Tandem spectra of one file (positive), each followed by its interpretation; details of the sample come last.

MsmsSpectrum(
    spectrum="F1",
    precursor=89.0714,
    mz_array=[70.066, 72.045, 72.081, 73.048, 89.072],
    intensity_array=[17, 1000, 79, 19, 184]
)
C3H9N2O+; most likely C3H8N2O as [M+H]+. No structure assigned.
Possible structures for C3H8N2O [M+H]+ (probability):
- 1,1-Dimethylurea, CN(C)C(N)=O: 0.07
- alaninamide, CC(N)C(N)=O: 0.04
- beta-alaninamide, NCCC(N)=O: 0.03
- something else: 0.86
Annotated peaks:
- 72.045: C3H6NO+ (loss of NH3)
- 89.072: precursor

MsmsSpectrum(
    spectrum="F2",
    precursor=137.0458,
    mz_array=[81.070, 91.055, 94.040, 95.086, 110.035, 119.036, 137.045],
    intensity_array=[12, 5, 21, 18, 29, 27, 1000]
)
Likely Hypoxanthine, Oc1ncnc2nc[nH]c12 (C5H4N4O, [M+H]+). Class: Imidazopyrimidines.
Possible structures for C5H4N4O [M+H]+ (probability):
- Hypoxanthine, Oc1ncnc2nc[nH]c12: 0.87
- something else: 0.13
Annotated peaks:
- 94.040: C4H4N3+ (loss of HNCO)
- 110.035: C4H4N3O+ (loss of HCN)
- 119.036: C5H3N4+ (loss of H2O)
- 137.045: precursor

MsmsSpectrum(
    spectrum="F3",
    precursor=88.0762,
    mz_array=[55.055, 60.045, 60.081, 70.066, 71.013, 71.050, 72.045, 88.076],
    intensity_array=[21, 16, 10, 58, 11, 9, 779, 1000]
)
C4H10NO+; most likely C4H9NO as [M+H]+. No structure assigned.
Possible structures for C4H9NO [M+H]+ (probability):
- Dimethylacetamide, CC(=O)N(C)C: 0.34
- Butyramide, CCCC(N)=O: 0.14
- Isobutyramide, CC(C)C(N)=O: 0.11
- 3-aminobut-3-en-1-ol, C=C(N)CCO: 0.04
- 3-iminobutan-1-ol, CC(=N)CCO: 0.04
- something else: 0.33
Annotated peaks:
- 70.066: C4H8N+ (loss of H2O)
- 72.045: C3H6NO+ (loss of CH4)
- 88.076: precursor

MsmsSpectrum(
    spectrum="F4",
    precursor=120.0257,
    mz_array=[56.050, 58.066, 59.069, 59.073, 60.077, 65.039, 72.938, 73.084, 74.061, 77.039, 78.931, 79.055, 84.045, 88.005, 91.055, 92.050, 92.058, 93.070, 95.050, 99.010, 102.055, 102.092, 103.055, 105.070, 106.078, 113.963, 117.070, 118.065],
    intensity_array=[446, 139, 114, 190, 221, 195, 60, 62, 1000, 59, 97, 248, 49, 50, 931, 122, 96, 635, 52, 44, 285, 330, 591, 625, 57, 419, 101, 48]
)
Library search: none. Formula: undetermined.

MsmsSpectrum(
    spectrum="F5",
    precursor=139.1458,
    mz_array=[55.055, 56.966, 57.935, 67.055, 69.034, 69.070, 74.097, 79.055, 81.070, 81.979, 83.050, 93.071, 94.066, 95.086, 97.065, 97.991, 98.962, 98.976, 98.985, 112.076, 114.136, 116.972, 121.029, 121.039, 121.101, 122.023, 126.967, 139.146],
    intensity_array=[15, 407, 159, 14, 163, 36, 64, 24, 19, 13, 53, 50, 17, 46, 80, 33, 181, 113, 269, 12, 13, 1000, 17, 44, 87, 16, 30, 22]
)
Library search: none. Formula: undetermined.

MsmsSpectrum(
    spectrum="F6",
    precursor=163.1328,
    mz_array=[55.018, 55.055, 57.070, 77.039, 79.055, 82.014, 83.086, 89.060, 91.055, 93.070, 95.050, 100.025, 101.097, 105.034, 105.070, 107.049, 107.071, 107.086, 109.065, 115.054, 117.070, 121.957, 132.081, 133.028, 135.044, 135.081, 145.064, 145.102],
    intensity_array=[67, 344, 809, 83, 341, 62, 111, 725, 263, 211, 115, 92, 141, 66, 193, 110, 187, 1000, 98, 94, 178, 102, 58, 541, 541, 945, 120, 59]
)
C8H19O3+; most likely C8H18O3 as [M+H]+. No structure assigned.

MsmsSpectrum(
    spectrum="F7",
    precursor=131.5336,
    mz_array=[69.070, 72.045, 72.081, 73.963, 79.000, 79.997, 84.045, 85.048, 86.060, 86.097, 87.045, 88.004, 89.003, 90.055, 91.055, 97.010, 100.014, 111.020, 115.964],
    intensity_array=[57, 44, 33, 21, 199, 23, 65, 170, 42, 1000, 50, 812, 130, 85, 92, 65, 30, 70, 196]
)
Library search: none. Formula: undetermined.

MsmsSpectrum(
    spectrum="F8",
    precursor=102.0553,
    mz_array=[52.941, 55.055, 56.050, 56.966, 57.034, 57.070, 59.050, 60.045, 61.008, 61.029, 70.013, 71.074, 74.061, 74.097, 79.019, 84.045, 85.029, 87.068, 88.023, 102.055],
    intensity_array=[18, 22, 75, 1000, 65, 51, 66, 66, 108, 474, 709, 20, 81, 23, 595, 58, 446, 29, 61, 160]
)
Tentative composition C4H8NO2+. Some main peaks are unassigned, so the spectrum may be mixed.

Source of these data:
Source given for the study: Rattus norvegicus
Acquired on: Thermo Q Exactive HF-X Orbitrap
Method: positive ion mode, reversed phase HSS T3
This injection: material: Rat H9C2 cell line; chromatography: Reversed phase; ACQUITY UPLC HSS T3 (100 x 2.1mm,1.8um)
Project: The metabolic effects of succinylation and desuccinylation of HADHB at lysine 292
